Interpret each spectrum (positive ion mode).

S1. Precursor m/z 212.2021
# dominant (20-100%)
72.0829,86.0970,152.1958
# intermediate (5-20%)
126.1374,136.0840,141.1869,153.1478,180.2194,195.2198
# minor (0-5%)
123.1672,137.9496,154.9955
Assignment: Ion formula probably C13H26NO+. Much of the strong signal is not assigned to this ion. Eluted at 30.3 min.

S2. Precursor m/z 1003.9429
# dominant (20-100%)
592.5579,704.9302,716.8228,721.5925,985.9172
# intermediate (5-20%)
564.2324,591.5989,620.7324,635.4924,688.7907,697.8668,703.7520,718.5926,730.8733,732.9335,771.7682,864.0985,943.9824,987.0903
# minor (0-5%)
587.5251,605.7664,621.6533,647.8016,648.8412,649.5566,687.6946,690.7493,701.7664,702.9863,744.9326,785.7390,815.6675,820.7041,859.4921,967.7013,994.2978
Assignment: Ion formula probably C63H123N2O6+. Another ion of the same compound would help confirm this. Eluted at 30.1 min.

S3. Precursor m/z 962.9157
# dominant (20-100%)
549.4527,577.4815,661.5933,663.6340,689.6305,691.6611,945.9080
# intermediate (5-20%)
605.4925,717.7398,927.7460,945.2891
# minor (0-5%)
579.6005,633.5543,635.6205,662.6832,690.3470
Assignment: Ion formula probably C61H120NO6+. Eluted at 30.2 min.

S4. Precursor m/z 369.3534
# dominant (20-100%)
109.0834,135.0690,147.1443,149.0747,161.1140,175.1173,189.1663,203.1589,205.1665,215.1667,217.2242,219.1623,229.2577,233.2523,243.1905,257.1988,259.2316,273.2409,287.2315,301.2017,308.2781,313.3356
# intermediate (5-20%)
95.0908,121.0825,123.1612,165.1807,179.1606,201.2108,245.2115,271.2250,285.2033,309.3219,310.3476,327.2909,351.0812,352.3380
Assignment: The ion is C27H45+. A better scan would help confirm this. Much of the strong signal is not assigned to this ion. Eluted at 30.4 min.

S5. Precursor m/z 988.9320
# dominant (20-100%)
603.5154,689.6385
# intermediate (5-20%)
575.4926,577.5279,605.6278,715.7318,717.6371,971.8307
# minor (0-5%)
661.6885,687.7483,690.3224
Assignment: The ion is C63H122NO6+. Eluted at 30.1 min.

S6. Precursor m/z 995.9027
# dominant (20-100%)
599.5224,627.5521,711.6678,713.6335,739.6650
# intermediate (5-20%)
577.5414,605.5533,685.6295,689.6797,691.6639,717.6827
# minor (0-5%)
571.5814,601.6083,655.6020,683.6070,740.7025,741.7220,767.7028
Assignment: Ion formula probably C65H119O6+. A better scan would help confirm this. Eluted at 30.5 min.

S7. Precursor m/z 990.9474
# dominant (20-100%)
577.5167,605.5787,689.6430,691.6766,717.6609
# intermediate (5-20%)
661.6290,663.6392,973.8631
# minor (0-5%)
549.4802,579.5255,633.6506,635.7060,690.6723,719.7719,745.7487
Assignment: The ion is C63H124NO6+. Eluted at 30.5 min.

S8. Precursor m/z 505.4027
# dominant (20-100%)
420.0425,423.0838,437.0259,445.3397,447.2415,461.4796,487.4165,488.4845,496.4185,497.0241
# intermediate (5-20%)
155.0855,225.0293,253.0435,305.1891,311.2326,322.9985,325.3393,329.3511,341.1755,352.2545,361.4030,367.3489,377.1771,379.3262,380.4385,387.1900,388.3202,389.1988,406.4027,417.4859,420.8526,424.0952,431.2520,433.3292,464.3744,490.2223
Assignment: Ion formula probably C30H53N2O4+. A better scan would help confirm this. Much of the strong signal is not assigned to this ion. Eluted at 30.2 min.

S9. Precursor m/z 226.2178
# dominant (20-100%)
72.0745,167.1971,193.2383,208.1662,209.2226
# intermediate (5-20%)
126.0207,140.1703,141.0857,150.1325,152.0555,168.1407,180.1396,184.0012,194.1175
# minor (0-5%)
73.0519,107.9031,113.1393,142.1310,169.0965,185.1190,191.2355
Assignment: Ion formula probably C14H28NO+. A better scan would help confirm this. Much of the strong signal is not assigned to this ion. Eluted at 30.2 min.

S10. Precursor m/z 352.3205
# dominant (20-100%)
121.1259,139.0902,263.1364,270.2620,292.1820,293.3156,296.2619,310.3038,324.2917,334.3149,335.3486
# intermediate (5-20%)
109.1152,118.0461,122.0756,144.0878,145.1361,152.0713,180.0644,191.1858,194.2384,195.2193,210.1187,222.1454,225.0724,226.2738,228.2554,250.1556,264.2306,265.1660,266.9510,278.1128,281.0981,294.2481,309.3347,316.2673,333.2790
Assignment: Ion formula probably C20H43NNaO2+. Another ion of the same compound would help confirm this. Much of the strong signal is not assigned to this ion. Eluted at 30.3 min.

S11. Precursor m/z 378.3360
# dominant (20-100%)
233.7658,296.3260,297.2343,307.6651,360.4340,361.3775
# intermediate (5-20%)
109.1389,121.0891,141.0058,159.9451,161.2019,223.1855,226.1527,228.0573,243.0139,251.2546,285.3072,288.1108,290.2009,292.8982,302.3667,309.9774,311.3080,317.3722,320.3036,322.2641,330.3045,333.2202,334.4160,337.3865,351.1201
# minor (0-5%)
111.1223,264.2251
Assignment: The ion is C22H45NNaO2+. Another ion of the same compound would help confirm this. Much of the strong signal is not assigned to this ion. Eluted at 30.4 min.

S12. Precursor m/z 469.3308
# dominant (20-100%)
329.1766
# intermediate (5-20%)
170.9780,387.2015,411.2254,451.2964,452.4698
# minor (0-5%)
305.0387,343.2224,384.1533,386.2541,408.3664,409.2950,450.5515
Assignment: Ion formula probably C28H46NaO4+. A better scan would help confirm this. Much of the strong signal is not assigned to this ion. Eluted at 30.6 min.

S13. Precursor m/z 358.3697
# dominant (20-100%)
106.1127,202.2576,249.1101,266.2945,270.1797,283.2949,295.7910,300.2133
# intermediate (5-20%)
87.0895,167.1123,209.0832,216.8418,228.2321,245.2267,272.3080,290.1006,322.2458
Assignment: Ion formula probably C22H48NO2+. Eluted at 30.3 min.

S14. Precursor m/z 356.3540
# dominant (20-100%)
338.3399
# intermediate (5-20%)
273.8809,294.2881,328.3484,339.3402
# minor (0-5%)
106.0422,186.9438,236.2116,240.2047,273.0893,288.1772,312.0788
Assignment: Ion formula probably C22H46NO2+. Eluted at 30.2 min.

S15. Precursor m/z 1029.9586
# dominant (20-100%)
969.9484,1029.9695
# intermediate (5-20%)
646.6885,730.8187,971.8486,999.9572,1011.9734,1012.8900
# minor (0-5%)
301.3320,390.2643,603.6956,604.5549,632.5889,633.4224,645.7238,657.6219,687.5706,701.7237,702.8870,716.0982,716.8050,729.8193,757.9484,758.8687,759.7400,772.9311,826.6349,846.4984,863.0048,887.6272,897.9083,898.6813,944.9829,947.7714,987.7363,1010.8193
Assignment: Ion formula probably C65H125N2O6+. Another ion of the same compound would help confirm this. Eluted at 30.1 min.
Peaks: 1029.9695 C65H125N2O6+ precursor | 969.9484 C64H123NO4+• | 730.8187 C51H104N+ | 716.8050 C50H102N+ | 646.6885 C44H88NO+

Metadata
Source: Homo sapiens
Instrument: LTQ Orbitrap Velos
Study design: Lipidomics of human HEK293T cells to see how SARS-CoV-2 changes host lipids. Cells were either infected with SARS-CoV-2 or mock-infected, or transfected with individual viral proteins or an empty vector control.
Time: 48 h
Treatment: viral protein orf9c plasmid
Strain: HEK293T
Material: cells
Data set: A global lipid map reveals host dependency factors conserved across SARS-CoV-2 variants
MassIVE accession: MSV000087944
